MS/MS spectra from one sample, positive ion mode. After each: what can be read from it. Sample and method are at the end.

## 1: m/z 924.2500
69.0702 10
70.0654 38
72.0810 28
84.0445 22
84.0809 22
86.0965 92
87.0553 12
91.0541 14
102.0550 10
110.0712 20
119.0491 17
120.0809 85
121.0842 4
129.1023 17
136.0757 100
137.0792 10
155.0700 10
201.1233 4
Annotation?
By mass alone: 155.0700 C8H11O3+, 136.0757 C8H10NO+, 129.1023 C6H13N2O+, 120.0809 C8H10N+, 110.0712 C5H8N3+, 102.0550 C4H8NO2+, 91.0541 C7H7+, 87.0553 C3H7N2O+, 86.0965 C5H12N+, 84.0809 C5H10N+, 84.0445 C4H6NO+, 72.0810 C4H10N+, 70.0654 C4H8N+, 69.0702 C5H9+. Often a marker: 136.0757 (tyrosine immonium), 120.0809 (phenylalanine immonium), 110.0712 (histidine immonium); isomers are possible. No formula scored well. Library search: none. tR 273 s.

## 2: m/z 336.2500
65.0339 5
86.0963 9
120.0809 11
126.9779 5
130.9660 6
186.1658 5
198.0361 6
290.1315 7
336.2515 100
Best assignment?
Best ion formula, uncertain: C18H35NNaO3+. This scan alone may not settle the call. tR 276 s.

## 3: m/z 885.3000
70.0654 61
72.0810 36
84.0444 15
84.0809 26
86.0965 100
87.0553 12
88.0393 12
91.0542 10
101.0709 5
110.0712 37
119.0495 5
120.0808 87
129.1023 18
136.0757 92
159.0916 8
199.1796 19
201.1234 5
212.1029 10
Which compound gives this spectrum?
By mass alone: 159.0916 C10H11N2+, 136.0757 C8H10NO+, 129.1023 C6H13N2O+, 120.0808 C8H10N+, 110.0712 C5H8N3+, 101.0709 C4H9N2O+, 91.0542 C7H7+, 88.0393 C3H6NO2+, 87.0553 C3H7N2O+, 86.0965 C5H12N+, 84.0809 C5H10N+, 84.0444 C4H6NO+, 72.0810 C4H10N+, 70.0654 C4H8N+. Often a marker: 136.0757 (tyrosine immonium), 120.0808 (phenylalanine immonium), 110.0712 (histidine immonium); isomers are possible. No formula scored well. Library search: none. tR 268 s.

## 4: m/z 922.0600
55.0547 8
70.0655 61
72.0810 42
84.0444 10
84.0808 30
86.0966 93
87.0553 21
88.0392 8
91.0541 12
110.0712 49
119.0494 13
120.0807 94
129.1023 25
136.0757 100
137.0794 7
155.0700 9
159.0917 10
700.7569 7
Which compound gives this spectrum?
By mass alone: 159.0917 C10H11N2+, 136.0757 C8H10NO+, 129.1023 C6H13N2O+, 120.0807 C8H10N+, 110.0712 C5H8N3+, 91.0541 C7H7+, 88.0392 C3H6NO2+, 87.0553 C3H7N2O+, 86.0966 C5H12N+, 84.0808 C5H10N+, 84.0444 C4H6NO+, 72.0810 C4H10N+, 70.0655 C4H8N+, 55.0547 C4H7+. Often a marker: 136.0757 (tyrosine immonium), 120.0807 (phenylalanine immonium), 110.0712 (histidine immonium); isomers are possible. No formula scored well. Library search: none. tR 317 s.

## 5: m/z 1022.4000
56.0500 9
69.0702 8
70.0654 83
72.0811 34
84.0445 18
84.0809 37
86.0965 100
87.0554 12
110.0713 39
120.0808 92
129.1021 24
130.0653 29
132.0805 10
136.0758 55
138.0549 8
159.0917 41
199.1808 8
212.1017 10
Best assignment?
By mass alone: 159.0917 C10H11N2+, 138.0549 C7H8NO2+, 136.0758 C8H10NO+, 132.0805 C9H10N+, 130.0653 C9H8N+, 129.1021 C6H13N2O+, 120.0808 C8H10N+, 110.0713 C5H8N3+, 87.0554 C3H7N2O+, 86.0965 C5H12N+, 84.0809 C5H10N+, 84.0445 C4H6NO+, 72.0811 C4H10N+, 70.0654 C4H8N+, 69.0702 C5H9+, 56.0500 C3H6N+. Often a marker: 159.0917 (tryptophan immonium), 136.0758 (tyrosine immonium), 130.0653 (indole methylene); isomers are possible. No formula scored well. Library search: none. tR 283 s.

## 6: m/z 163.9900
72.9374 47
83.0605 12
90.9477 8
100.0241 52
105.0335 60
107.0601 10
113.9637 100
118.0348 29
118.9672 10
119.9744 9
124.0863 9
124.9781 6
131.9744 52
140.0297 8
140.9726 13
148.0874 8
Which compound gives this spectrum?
Likely inorganic or metal-containing ion. (p = 0.80). tR 437 s.

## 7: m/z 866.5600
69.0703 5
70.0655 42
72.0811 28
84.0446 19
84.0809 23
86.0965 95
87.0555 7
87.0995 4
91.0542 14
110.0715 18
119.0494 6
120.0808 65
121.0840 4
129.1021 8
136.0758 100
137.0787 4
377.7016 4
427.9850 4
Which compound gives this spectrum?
By mass alone: 136.0758 C8H10NO+, 129.1021 C6H13N2O+, 120.0808 C8H10N+, 110.0715 C5H8N3+, 91.0542 C7H7+, 87.0555 C3H7N2O+, 86.0965 C5H12N+, 84.0809 C5H10N+, 84.0446 C4H6NO+, 72.0811 C4H10N+, 70.0655 C4H8N+, 69.0703 C5H9+. Often a marker: 136.0758 (tyrosine immonium), 120.0808 (phenylalanine immonium), 110.0715 (histidine immonium); isomers are possible. No formula scored well. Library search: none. tR 272 s.

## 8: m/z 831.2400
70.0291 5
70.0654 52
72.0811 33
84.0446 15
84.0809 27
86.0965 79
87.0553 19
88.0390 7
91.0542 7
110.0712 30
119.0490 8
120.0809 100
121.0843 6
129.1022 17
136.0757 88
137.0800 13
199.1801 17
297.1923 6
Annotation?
By mass alone: 136.0757 C8H10NO+, 129.1022 C6H13N2O+, 120.0809 C8H10N+, 110.0712 C5H8N3+, 91.0542 C7H7+, 88.0390 C3H6NO2+, 87.0553 C3H7N2O+, 86.0965 C5H12N+, 84.0809 C5H10N+, 84.0446 C4H6NO+, 72.0811 C4H10N+, 70.0654 C4H8N+, 70.0291 C3H4NO+. Often a marker: 136.0757 (tyrosine immonium), 120.0809 (phenylalanine immonium), 110.0712 (histidine immonium); isomers are possible. No formula scored well. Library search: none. tR 267 s.

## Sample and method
Species: Homo sapiens
Mass spectrometer: Q Exactive
Extract: 80% methanol
Time: 12:00 h
Material: saliva
Data set: SEED - Saliva Dataset
Accession: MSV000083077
